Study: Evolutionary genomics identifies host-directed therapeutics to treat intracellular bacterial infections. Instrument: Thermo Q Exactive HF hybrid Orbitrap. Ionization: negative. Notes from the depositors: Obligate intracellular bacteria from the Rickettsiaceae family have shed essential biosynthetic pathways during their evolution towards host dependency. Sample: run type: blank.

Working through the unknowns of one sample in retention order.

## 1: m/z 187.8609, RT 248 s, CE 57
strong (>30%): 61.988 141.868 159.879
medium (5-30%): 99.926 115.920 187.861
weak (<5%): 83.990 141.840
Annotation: Reads as inorganic or metal-containing ion.

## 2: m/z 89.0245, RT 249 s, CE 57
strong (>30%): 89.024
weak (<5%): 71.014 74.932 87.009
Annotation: C3H5O3-; most likely C3H6O3 as [M-H]-. No structure assigned.

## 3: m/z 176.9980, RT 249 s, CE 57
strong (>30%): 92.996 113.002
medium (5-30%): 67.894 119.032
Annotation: Best ion formula, uncertain: C4H2F5O2-.
Peak formulas, by exact mass: 92.996: C3F3- (loss of CH2F2O2); 113.002: C3HF4- (loss of CHFO2)

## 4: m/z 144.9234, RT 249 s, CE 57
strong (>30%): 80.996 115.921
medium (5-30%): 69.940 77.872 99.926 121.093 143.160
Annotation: Reads as iron adduct ion (FeC2HO4-). This scan alone may not settle the call. The spectrum may be mixed.

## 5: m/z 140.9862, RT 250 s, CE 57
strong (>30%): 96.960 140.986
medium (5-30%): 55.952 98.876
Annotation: C2H5O5S-; most likely C2H6O5S as [M-H]-. No structure assigned. Likely class: Organic sulfuric acids and derivatives.
Peak formulas, by exact mass: 96.960: HO4S- (loss of C2H4O); 140.986: C2H5O5S- precursor
Ranked candidates for C2H6O5S [M-H]-: 2-hydroxyethyl hydrogen sulfate, O=S(=O)(O)OCCO, p=0.24; 1-hydroxyethyl hydrogen sulfate, CC(O)OS(=O)(=O)O, p=0.06; other, p=0.70

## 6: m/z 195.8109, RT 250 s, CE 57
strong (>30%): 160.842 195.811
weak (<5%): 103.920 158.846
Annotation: Reads as inorganic or metal-containing ion. This scan alone may not settle the call.

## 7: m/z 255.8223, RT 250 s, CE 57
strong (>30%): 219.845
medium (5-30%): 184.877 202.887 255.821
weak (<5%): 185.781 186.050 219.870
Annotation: Reads as inorganic or metal-containing ion.

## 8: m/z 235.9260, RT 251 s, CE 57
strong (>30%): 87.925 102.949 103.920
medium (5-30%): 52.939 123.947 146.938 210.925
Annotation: Reads as inorganic or metal-containing ion.
